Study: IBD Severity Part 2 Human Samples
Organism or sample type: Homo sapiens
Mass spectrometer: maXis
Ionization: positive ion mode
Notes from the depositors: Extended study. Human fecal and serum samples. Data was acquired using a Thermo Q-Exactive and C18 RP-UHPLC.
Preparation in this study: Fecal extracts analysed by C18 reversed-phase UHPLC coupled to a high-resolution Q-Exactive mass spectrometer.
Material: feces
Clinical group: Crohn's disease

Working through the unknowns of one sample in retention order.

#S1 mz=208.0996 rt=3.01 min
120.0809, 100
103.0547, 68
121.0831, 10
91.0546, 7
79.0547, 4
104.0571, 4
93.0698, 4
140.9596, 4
[M+H]+ of C11H13NO3, probably N-acetylphenylalanine, CC(=O)NC(Cc1ccccc1)C(=O)O. Likely class: Carboxylic acids and derivatives.
Peaks: 79.0547 C6H7+ from *c1ccccc1; 91.0546 C7H7+ benzyl/tropylium; 93.0698 C7H9+ from *Cc1ccccc1; 103.0547 C8H7+ (C3H7NO3 lost); 120.0809 C8H10N+ phenylalanine immonium
Chance of each structure for C11H13NO3 [M+H]+: N-acetylphenylalanine, CC(=O)NC(Cc1ccccc1)C(=O)O, p=0.89; not listed, p=0.11

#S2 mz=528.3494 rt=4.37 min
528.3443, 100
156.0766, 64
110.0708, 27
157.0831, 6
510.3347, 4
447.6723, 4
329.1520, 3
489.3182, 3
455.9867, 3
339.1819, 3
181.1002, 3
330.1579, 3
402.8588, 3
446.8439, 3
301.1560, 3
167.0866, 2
Ion formula probably C30H46N3O5+. This ion alone may not settle the call.
Peaks: 110.0708 C5H8N3+; 156.0766 C6H10N3O2+; 181.1002 C14H13+; 510.3347 C30H44N3O4+ (H2O lost); 528.3443 precursor

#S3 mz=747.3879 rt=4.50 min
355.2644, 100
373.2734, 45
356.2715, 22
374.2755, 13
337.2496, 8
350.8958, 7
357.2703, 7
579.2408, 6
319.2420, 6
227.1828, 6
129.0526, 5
Ion C36H59O16+, likely [M+H]+ of C36H58O16; structure open. A better scan would help confirm this.
Peaks: 129.0526 C6H9O3+; 319.2420 C24H31+; 337.2496 C24H33O+; 355.2644 C24H35O2+; 373.2734 C24H37O3+
Chance of each structure for C36H58O16 [M+H]+: CC(CCC(=O)O)C1CCC2C3C(O)CC4CC(OC5OC(C(=O)O)C(OC6OC(CO)C(O)C(O)C6O)C(O)C5O)CCC4(C)C3CC(O)C12C (in silico), p=0.06; CC(CCC(=O)O)C1CCC2C3C(O)CC4CC(OC5OC(C(=O)O)C(O)C(OC6OC(CO)C(O)C(O)C6O)C5O)CCC4(C)C3CC(O)C12C (in silico), p=0.05; not listed, p=0.89

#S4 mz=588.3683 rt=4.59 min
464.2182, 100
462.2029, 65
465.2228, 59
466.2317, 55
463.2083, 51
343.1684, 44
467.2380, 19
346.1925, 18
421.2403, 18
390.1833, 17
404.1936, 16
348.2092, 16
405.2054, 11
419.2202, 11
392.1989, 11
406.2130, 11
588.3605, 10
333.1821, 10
Ion formula C30H51N3NaO7+; adduct and structure open. This ion alone may not settle the call. Some main peaks are unassigned, so the spectrum may be mixed.

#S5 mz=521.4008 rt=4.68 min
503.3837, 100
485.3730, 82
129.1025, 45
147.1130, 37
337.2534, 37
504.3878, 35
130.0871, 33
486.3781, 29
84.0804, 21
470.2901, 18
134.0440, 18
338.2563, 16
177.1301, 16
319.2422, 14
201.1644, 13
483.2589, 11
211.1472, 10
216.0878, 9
Ion C30H53N2O5+, likely [M+H]+ of C30H52N2O5; structure open. Likely class: Steroids and steroid derivatives.
Peaks: 84.0804 C5H10N+; 129.1025 C6H13N2O+; 130.0871 C6H12NO2+; 134.0440 C4H8NO4+; 147.1130 C6H15N2O2+; 201.1644 C15H21+; 211.1472 C16H19+; 485.3730 C30H49N2O3+ (2 H2O lost); 503.3837 C30H51N2O4+ (H2O lost)
Chance of each structure for C30H52N2O5 [M+H]+: CC(CCC(=O)NC(CCCCN)C(=O)O)C1CCC2C3C(O)CC4CCCCC4(C)C3CC(O)C12C (in silico), p=0.14; Lys-DCA, CC(CCC(=O)NC(CCCCN)C(=O)O)C1CCC2C3CCC4CC(O)CCC4(C)C3CC(O)C12C, p=0.07; CC(CCC(=O)NCCCCC(N)C(=O)O)C1CCC2C3C(O)CC4CC(O)CCC4(C)C3CCC12C (in silico), p=0.05; not listed, p=0.74

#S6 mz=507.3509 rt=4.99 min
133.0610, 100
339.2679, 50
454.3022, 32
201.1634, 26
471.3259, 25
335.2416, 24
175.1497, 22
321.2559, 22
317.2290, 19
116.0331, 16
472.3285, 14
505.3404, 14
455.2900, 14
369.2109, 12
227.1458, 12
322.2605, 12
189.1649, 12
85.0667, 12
[M+H]+ of C28H46N2O6; a weak lead is Asn-UDCA, CC(CCC(=O)NC(CC(N)=O)C(=O)O)C1CCC2C3C(O)CC4CC(O)CCC4(C)C3CCC12C or something close to it. A better scan would help confirm this.
Peaks: 116.0331 C4H6NO3+; 133.0610 C4H9N2O3+; 189.1649 C14H21+; 201.1634 C15H21+; 317.2290 C17H33O5+ (C11H14N2O lost); 335.2416 C17H35O6+ (C11H12N2 lost); 339.2679 C24H35O+ (C4H12N2O5 lost); 455.2900 C27H39N2O4+ (CH8O2 lost)

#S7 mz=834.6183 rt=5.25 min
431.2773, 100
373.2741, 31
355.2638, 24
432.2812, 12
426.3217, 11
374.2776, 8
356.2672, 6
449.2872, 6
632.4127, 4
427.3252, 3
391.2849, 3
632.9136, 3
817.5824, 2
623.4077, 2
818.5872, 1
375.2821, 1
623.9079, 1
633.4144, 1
Ion formula probably C48H84NO10+. Likely class: Steroids and steroid derivatives. A better scan would help confirm this.
Peaks: 355.2638 C24H35O2+; 373.2741 C24H37O3+; 426.3217 C24H44NO5+; 431.2773 C26H39O5+; 449.2872 C26H41O6+

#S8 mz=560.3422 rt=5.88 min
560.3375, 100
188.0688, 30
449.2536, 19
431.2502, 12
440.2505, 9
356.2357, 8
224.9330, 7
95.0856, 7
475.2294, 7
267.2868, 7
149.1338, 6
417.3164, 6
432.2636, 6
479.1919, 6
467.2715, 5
Ion formula probably C33H47NNaO5+. This ion alone may not settle the call.
Peaks: 95.0856 C7H11+; 417.3164 C30H41O+ (C3H6NNaO4 lost); 431.2502 C27H36NaO3+ (C6H11NO2 lost); 560.3375 precursor
